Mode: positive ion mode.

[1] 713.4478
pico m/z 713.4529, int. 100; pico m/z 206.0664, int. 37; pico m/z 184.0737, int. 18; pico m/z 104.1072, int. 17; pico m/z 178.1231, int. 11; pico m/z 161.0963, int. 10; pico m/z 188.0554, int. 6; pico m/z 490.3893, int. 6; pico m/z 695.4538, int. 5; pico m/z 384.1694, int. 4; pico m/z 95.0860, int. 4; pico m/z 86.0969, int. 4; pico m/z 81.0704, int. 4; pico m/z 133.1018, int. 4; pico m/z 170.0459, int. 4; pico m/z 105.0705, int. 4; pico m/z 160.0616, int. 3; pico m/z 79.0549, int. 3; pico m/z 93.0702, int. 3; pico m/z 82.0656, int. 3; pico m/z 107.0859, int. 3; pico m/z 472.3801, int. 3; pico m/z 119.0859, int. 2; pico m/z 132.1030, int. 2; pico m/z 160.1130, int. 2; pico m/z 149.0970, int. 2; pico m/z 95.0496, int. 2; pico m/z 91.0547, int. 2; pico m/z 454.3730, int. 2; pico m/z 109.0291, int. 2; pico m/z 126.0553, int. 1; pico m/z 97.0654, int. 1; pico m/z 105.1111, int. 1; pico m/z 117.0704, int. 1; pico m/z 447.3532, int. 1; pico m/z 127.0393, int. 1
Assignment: By mass alone: 160.1130 C11H14N+, 133.1018 C10H13+, 119.0859 C9H11+, 107.0859 C8H11+, 105.0705 C8H9+, 104.1072 C5H14NO+, 95.0860 C7H11+, 93.0702 C7H9+, 86.0969 C5H12N+, 82.0656 C5H8N+, 81.0704 C6H9+, 79.0549 C6H7+. Often a marker: 104.1072 (choline); isomers are possible. RT 10.4 min.

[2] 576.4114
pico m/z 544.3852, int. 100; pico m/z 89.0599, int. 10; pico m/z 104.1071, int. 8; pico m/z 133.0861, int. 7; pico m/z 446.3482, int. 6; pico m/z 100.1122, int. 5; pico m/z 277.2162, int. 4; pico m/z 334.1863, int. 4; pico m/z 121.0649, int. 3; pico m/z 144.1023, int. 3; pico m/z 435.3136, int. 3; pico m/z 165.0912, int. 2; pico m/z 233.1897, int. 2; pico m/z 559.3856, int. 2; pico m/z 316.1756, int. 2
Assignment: By mass alone: 133.0861 C6H13O3+, 104.1071 C5H14NO+, 89.0599 C4H9O2+. RT 10.4 min.

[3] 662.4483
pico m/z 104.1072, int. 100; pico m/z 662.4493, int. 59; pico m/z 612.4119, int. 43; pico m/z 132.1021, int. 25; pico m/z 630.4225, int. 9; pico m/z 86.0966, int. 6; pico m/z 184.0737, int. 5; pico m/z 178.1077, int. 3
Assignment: By mass alone: 132.1021 C6H14NO2+, 104.1072 C5H14NO+, 86.0966 C5H12N+. Often a marker: 104.1072 (choline); isomers are possible. RT 10.5 min.

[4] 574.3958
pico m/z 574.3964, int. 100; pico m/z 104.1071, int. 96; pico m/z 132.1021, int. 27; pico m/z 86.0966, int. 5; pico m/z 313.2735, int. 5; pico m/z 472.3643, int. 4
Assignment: By mass alone: 132.1021 C6H14NO2+, 104.1071 C5H14NO+, 86.0966 C5H12N+. Often a marker: 104.1071 (choline); isomers are possible. RT 10.5 min.

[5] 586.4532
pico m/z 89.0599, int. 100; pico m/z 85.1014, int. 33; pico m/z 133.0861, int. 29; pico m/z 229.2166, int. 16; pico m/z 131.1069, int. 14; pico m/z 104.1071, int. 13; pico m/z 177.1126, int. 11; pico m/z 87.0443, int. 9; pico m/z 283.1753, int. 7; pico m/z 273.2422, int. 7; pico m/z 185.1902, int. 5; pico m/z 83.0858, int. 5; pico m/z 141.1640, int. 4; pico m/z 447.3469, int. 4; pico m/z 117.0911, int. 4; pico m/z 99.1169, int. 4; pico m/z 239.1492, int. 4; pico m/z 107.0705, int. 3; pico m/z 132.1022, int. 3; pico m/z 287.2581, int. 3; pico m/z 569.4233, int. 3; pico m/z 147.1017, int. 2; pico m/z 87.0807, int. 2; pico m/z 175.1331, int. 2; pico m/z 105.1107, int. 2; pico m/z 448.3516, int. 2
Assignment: By mass alone: 133.0861 C6H13O3+, 131.1069 C7H15O2+, 104.1071 C5H14NO+, 89.0599 C4H9O2+, 87.0443 C4H7O2+, 85.1014 C6H13+. Often a marker: 133.0861 (polyethylene glycol unit), 89.0599 (polyethylene glycol unit); isomers are possible. RT 10.5 min.

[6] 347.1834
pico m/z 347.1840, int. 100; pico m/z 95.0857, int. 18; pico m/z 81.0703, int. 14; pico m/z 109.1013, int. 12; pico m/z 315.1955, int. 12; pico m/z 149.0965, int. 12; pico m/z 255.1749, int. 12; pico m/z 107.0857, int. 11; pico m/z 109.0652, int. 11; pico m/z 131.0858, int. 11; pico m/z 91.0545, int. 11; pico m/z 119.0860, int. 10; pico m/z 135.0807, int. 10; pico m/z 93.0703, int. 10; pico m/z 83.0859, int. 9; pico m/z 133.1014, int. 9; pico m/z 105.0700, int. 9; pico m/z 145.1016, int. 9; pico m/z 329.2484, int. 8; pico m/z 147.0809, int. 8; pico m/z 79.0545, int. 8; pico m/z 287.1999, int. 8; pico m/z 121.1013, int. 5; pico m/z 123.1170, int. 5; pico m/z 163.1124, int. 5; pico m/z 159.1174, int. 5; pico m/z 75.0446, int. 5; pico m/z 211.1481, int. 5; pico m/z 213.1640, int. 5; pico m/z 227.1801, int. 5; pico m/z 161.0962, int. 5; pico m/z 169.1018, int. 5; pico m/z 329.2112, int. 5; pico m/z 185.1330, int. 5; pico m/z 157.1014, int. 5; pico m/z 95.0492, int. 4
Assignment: By mass alone: 169.1018 C13H13+, 163.1124 C11H15O+, 159.1174 C12H15+, 157.1014 C12H13+, 149.0965 C10H13O+, 145.1016 C11H13+, 135.0807 C9H11O+, 133.1014 C10H13+, 131.0858 C10H11+, 123.1170 C9H15+, 121.1013 C9H13+, 119.0860 C9H11+, 109.1013 C8H13+, 109.0652 C7H9O+, 107.0857 C8H11+, 105.0700 C8H9+, 95.0857 C7H11+, 95.0492 C6H7O+, 93.0703 C7H9+, 91.0545 C7H7+, 83.0859 C6H11+, 81.0703 C6H9+, 79.0545 C6H7+, 75.0446 C3H7O2+. Often a marker: 91.0545 (benzyl or tropylium); isomers are possible. RT 10.5 min.

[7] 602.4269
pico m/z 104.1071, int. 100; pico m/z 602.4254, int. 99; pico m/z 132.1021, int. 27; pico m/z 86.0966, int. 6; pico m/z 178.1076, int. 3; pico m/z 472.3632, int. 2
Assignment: By mass alone: 132.1021 C6H14NO2+, 104.1071 C5H14NO+, 86.0966 C5H12N+. Often a marker: 104.1071 (choline); isomers are possible. RT 10.6 min.

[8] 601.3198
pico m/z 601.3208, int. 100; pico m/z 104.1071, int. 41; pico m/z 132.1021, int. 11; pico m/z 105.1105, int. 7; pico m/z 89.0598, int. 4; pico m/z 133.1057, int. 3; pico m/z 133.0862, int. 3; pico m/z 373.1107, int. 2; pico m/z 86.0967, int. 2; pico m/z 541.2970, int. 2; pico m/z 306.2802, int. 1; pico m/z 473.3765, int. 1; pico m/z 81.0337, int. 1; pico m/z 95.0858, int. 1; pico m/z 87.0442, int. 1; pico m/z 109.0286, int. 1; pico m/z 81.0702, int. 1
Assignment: By mass alone: 133.0862 C6H13O3+, 132.1021 C6H14NO2+, 104.1071 C5H14NO+, 89.0598 C4H9O2+, 86.0967 C5H12N+. Often a marker: 104.1071 (choline); isomers are possible. RT 10.6 min.

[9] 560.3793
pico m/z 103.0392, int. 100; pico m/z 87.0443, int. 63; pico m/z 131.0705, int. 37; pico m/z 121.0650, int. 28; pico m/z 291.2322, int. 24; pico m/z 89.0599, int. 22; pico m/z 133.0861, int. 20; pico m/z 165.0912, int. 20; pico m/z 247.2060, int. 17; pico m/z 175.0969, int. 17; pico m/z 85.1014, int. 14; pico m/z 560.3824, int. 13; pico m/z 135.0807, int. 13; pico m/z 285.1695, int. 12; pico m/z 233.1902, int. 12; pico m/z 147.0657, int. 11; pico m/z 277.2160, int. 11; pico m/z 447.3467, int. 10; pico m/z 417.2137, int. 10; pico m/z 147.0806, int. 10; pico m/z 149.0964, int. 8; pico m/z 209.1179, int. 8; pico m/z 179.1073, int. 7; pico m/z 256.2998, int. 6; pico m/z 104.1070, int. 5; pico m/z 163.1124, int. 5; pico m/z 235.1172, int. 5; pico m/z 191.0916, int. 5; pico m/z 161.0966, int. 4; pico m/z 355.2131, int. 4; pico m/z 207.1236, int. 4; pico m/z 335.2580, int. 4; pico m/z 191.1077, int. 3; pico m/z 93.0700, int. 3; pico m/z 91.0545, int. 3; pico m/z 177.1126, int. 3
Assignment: By mass alone: 163.1124 C11H15O+, 149.0964 C10H13O+, 135.0807 C9H11O+, 133.0861 C6H13O3+, 131.0705 C6H11O3+, 121.0650 C8H9O+, 104.1070 C5H14NO+, 103.0392 C4H7O3+, 89.0599 C4H9O2+, 87.0443 C4H7O2+, 85.1014 C6H13+. Often a marker: 133.0861 (polyethylene glycol unit), 89.0599 (polyethylene glycol unit); isomers are possible. RT 10.6 min.

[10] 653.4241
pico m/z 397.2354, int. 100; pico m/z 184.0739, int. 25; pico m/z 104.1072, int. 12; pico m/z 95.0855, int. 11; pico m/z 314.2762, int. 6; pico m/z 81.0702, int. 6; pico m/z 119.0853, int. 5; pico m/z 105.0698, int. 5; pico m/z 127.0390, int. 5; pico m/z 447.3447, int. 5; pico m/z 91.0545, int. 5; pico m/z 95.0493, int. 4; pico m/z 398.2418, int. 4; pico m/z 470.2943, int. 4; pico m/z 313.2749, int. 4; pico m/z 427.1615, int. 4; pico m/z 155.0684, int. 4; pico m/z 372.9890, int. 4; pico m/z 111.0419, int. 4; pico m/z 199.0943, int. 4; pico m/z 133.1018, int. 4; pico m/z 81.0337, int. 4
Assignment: By mass alone: 119.0853 C9H11+, 105.0698 C8H9+, 104.1072 C5H14NO+, 95.0855 C7H11+, 81.0702 C6H9+. RT 10.7 min.

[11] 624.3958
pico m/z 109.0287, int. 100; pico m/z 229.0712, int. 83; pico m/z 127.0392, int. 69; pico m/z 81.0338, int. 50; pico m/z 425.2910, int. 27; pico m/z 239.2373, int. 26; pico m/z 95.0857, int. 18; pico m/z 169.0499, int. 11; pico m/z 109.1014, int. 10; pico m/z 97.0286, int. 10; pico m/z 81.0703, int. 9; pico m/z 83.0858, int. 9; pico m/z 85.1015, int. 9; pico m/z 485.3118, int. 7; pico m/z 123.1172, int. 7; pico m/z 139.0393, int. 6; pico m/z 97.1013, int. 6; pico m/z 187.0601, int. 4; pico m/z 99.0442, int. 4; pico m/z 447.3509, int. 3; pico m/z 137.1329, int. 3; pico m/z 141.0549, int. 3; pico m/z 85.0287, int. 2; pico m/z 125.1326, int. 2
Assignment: By mass alone: 169.0499 C8H9O4+, 139.0393 C7H7O3+, 127.0392 C6H7O3+, 123.1172 C9H15+, 109.1014 C8H13+, 109.0287 C6H5O2+, 97.1013 C7H13+, 97.0286 C5H5O2+, 95.0857 C7H11+, 85.1015 C6H13+, 83.0858 C6H11+, 81.0703 C6H9+, 81.0338 C5H5O+. RT 11.0 min.

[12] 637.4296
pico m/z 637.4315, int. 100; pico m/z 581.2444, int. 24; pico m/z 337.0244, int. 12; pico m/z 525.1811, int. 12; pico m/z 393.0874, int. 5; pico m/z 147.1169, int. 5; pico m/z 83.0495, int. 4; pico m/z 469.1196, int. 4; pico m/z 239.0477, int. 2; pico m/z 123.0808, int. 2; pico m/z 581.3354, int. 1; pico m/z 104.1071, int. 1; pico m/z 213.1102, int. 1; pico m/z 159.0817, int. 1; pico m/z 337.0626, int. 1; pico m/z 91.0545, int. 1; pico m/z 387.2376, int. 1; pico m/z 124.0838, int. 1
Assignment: By mass alone: 147.1169 C11H15+, 123.0808 C8H11O+, 83.0495 C5H7O+. RT 11.0 min.

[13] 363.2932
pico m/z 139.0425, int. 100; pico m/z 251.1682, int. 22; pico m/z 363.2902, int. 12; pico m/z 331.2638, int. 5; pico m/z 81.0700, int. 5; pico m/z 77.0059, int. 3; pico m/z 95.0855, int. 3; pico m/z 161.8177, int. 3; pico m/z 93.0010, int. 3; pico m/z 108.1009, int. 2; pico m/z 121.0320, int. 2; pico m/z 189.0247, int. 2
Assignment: Unassigned. RT 11.3 min.

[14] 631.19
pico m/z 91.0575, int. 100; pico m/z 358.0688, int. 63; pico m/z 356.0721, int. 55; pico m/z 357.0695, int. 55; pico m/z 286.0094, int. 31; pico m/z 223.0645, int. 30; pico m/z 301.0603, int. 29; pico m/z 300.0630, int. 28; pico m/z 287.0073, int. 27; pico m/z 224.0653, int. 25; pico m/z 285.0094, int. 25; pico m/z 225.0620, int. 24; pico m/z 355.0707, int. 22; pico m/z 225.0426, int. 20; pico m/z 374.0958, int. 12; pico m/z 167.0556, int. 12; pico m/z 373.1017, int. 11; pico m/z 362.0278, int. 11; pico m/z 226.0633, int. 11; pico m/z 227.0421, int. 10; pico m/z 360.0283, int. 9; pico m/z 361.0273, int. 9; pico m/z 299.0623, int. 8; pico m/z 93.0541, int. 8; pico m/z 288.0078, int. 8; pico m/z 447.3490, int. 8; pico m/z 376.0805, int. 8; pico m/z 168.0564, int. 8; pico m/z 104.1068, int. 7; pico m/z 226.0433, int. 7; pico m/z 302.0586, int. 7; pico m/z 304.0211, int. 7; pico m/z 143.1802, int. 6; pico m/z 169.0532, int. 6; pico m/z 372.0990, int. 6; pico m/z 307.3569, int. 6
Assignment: By mass alone: 143.1802 C10H23+, 104.1068 C5H14NO+, 93.0541 C3H9O3+. RT 11.5 min.

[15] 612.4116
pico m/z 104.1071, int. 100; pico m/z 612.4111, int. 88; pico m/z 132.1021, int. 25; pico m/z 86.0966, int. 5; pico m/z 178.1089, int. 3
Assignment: By mass alone: 132.1021 C6H14NO2+, 104.1071 C5H14NO+. Often a marker: 104.1071 (choline); isomers are possible. RT 11.6 min.

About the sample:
Organism listed for the study: Pseudonitzschia
Acquired on: Q-Exactive
Preparation in this study: Solid phase extraction (PPL) of water, eluted with methanol; reverse phase C18 LC-MS, Q Exactive, positive electrospray.
Setting: coastal seawater site
Extract: unfiltered
Material: coastal seawater dissolved organic matter
Dataset: Pseudonitzschia Metabolomes
